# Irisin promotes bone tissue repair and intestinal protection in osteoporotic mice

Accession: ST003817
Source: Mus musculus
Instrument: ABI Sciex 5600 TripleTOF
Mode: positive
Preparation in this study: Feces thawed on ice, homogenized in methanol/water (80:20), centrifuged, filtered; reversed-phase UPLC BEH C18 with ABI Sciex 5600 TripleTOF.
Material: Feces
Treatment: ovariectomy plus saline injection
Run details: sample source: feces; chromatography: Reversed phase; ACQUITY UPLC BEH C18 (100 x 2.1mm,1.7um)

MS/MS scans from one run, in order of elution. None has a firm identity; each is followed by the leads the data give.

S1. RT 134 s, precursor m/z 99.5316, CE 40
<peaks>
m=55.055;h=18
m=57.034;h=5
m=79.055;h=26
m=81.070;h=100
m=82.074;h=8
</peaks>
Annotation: No confident match or formula. The spectrum may be mixed.

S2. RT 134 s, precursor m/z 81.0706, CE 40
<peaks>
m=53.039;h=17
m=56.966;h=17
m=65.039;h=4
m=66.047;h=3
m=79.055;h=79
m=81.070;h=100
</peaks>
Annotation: Neutral losses: C2H4 to 53.039. By mass alone: 79.055 C6H7+, 65.039 C5H5+, 53.039 C4H5+.

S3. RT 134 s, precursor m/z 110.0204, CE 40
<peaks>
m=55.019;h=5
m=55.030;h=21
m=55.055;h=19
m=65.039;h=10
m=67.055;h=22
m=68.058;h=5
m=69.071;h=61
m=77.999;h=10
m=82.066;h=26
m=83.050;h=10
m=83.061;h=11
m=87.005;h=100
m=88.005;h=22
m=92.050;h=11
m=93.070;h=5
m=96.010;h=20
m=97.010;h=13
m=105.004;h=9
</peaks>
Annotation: By mass alone: 65.039 C5H5+.

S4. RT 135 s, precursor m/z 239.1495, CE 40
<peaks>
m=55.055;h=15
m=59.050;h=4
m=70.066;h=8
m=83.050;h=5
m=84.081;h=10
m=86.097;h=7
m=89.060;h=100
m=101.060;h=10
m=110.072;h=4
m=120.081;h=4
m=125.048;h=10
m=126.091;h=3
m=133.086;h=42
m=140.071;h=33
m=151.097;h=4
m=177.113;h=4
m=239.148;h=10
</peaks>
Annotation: C10H23O6+; most likely C10H22O6 as [M+H]+. No structure assigned.
Peaks: 239.148 = C10H23O6+ (precursor) | 151.097 = C6H15O4+ (C4H8O2 lost) | 133.086 = C6H13O3+ | 101.060 = C5H9O2+ | 89.060 = C4H9O2+ | 83.050 = C5H7O+ | 55.055 = C4H7+
Structure candidates for C10H22O6 [M+H]+, most likely first: 0.47 pentaethylene glycol, OCCOCCOCCOCCOCCO | 0.03 4-[2-[2-(2-hydroxyethoxy)ethoxy]ethoxy]butane-1,3-diol, OCCOCCOCCOCC(O)CCO | 0.50 not listed

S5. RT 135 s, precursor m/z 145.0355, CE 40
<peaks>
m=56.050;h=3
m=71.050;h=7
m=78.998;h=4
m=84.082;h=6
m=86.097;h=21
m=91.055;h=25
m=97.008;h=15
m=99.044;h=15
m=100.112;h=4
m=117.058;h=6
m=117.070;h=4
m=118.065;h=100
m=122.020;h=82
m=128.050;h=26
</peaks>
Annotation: By mass alone: 99.044 C5H7O2+.

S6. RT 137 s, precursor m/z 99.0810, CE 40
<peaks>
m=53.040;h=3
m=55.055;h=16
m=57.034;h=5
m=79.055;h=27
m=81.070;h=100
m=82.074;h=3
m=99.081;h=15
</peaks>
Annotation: C6H11O+; most likely C6H10O as [M+H]+. No structure assigned.
Peaks: 99.081 = C6H11O+ (precursor) | 81.070 = C6H9+ (H2O lost) | 57.034 = C3H5O+ (C3H6 lost) | 55.055 = C4H7+ (C2H4O lost)
Structure candidates for C6H10O [M+H]+, most likely first: 0.18 Cyclohexanone, O=C1CCCCC1 | 0.08 3-methylcyclopentanone, CC1CCC(=O)C1 | 0.07 4-hexen-3-one, CC=CC(=O)CC | 0.67 not listed

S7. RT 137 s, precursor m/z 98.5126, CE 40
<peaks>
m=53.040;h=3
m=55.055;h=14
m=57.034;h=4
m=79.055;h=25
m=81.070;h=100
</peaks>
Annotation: Not annotated. The spectrum may be mixed.

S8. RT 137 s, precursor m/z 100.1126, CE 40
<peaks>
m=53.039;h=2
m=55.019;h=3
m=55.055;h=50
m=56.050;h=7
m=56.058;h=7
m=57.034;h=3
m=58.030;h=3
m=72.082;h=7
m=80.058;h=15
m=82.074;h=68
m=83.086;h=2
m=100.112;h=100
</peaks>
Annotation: Neutral losses: C2H7N to 55.055. By mass alone: 72.082 C4H10N+, 56.050 C3H6N+, 55.055 C4H7+. The spectrum may be mixed.

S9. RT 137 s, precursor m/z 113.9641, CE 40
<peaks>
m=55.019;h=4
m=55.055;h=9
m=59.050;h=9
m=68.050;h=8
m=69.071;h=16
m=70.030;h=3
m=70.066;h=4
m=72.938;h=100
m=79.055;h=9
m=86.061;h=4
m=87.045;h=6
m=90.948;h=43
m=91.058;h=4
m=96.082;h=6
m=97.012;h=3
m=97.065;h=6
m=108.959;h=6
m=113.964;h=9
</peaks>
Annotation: Reads as iron adduct ion (FeC2H4NO+).

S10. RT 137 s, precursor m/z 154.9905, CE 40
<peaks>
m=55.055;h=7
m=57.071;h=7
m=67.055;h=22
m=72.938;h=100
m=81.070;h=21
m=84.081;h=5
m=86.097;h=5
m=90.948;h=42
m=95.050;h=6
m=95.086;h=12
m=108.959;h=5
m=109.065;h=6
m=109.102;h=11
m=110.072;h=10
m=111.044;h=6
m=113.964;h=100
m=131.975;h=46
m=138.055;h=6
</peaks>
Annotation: Reads as iron adduct ion (FeC4H7N2O+).

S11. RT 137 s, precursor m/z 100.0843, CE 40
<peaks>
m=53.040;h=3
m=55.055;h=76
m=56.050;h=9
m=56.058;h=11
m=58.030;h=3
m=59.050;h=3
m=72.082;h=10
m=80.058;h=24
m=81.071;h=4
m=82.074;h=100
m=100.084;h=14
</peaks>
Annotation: Ion formula C6H11O+; adduct and structure open. What was isolated is the M+1 isotope of that ion. The spectrum may be mixed.

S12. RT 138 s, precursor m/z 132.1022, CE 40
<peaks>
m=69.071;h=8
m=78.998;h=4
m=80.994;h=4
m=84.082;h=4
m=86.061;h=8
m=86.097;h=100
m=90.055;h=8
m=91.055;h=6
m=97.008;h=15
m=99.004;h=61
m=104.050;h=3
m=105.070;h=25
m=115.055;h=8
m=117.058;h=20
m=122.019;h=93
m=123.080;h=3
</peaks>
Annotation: C6H14NO2+; most likely C6H13NO2 as [M+H]+. No structure assigned. Much of the strong signal is not assigned to this ion.

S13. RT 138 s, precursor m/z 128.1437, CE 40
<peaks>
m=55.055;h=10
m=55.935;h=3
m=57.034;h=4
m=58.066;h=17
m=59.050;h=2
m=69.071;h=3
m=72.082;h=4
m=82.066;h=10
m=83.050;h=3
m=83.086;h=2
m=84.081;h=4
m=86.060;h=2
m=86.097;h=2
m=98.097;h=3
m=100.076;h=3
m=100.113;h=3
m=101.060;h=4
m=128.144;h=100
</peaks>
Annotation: Ion formula probably C8H18N+. This spectrum alone may not be enough to confirm it.
Peaks: 128.144 = C8H18N+ (precursor) | 100.113 = C6H14N+ (C2H4 lost) | 98.097 = C6H12N+ (C2H6 lost) | 86.097 = C5H12N+ (C3H6 lost) | 84.081 = C5H10N+ (C3H8 lost) | 83.086 = C6H11+ (C2H7N lost) | 72.082 = C4H10N+ (C4H8 lost) | 69.071 = C5H9+ (C3H9N lost) | 58.066 = C3H8N+ (C5H10 lost) | 55.055 = C4H7+ (C4H11N lost)

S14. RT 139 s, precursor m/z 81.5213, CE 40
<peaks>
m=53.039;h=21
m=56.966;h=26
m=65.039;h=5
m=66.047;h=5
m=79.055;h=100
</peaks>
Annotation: Unassigned. The spectrum may be mixed.

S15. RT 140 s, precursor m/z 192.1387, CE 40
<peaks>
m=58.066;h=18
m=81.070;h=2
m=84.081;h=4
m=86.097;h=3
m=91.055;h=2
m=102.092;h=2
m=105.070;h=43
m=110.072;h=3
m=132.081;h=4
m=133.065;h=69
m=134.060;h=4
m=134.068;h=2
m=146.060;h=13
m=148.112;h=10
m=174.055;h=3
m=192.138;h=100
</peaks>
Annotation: [M]+ of C12H18NO; a weak lead is (4-acetylphenyl)methyl-trimethylazanium, CC(=O)c1ccc(C[N+](C)(C)C)cc1 or something close to it.
Peaks: 192.138 = C12H18NO+ (precursor) | 148.112 = C10H14N+ (C2H4O lost) | 134.060 = C8H8NO+ (C4H10 lost) | 133.065 = C9H9O+ (C3H9N lost) | 132.081 = C9H10N+ (C3H8O lost) | 105.070 = C8H9+ (C4H9NO lost) | 86.097 = C5H12N+ | 84.081 = C5H10N+ | 58.066 = C3H8N+
Structure candidates for C12H18NO [M]+, most likely first: 0.42 (4-acetylphenyl)methyl-trimethylazanium, CC(=O)c1ccc(C[N+](C)(C)C)cc1 | 0.58 not listed

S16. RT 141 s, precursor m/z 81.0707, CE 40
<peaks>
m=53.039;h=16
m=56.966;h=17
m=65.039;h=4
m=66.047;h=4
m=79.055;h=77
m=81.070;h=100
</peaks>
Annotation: Neutral losses: C2H4 to 53.039. By mass alone: 79.055 C6H7+, 53.039 C4H5+.

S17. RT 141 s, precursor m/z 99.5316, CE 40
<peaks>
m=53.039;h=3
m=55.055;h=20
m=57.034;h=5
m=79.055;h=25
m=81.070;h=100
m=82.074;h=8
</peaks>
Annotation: Not annotated. The spectrum may be mixed.

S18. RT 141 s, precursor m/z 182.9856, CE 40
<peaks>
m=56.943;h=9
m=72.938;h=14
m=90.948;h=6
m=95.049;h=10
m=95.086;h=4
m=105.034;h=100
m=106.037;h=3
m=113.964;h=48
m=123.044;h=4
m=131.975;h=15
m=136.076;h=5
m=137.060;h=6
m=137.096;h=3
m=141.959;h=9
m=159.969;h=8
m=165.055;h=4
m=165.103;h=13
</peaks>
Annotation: Reads as inorganic or metal-containing ion. The spectrum may be mixed.

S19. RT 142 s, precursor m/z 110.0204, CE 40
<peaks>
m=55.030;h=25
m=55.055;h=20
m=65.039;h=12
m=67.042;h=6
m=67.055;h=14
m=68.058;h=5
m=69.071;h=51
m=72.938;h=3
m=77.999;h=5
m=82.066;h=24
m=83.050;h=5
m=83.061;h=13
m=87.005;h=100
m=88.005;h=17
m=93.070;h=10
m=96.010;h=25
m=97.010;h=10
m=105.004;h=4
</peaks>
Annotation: By mass alone: 65.039 C5H5+.

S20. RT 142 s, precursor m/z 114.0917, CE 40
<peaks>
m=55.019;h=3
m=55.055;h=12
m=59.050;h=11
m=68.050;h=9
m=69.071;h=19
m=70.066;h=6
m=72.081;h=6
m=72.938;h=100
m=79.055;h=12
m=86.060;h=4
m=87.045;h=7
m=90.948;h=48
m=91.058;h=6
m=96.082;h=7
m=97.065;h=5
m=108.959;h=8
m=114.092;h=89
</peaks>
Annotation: Ion formula C6H12NO+; adduct and structure open. The spectrum may be mixed.

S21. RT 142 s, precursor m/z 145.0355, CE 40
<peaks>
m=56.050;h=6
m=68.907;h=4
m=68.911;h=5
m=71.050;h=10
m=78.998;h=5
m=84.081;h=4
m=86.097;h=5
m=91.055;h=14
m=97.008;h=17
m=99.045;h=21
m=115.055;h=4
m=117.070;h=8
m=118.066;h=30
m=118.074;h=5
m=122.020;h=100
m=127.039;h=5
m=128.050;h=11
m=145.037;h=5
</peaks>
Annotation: No annotation.

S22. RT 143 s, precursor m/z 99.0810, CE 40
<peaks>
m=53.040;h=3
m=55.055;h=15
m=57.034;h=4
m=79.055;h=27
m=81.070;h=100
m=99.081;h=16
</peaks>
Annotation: C6H11O+; most likely C6H10O as [M+H]+. No structure assigned.
Peaks: 99.081 = C6H11O+ (precursor) | 81.070 = C6H9+ (H2O lost) | 57.034 = C3H5O+ (C3H6 lost) | 55.055 = C4H7+ (C2H4O lost)
Structure candidates for C6H10O [M+H]+, most likely first: 0.18 Cyclohexanone, O=C1CCCCC1 | 0.08 3-methylcyclopentanone, CC1CCC(=O)C1 | 0.07 4-hexen-3-one, CC=CC(=O)CC | 0.67 not listed

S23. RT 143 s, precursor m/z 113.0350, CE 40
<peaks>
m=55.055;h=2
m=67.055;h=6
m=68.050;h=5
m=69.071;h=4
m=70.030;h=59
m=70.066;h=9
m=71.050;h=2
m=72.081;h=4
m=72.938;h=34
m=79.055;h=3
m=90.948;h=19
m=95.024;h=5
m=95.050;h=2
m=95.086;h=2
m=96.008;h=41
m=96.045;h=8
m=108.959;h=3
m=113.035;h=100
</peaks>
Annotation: [M+H]+ of C4H4N2O2; best candidate, uncertain: Uracil, O=c1cc[nH]c(=O)[nH]1.
Peaks: 113.035 = C4H5N2O2+ (precursor) | 96.008 = C4H2NO2+ (NH3 lost) | 95.024 = C4H3N2O+ (H2O lost) | 70.030 = C3H4NO+ (HNCO lost)
Structure candidates for C4H4N2O2 [M+H]+, most likely first: 0.61 Uracil, O=c1cc[nH]c(=O)[nH]1 | 0.39 not listed

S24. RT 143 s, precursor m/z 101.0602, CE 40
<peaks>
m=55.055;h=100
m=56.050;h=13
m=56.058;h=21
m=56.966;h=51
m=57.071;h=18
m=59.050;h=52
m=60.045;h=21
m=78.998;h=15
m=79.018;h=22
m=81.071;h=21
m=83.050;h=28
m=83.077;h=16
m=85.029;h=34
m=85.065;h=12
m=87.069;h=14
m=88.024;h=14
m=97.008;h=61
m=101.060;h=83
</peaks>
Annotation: Ion formula probably C5H9O2+. A better scan would help confirm this.

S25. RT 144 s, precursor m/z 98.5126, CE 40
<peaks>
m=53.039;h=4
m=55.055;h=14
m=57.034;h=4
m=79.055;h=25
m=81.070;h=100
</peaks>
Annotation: Unassigned. The spectrum may be mixed.
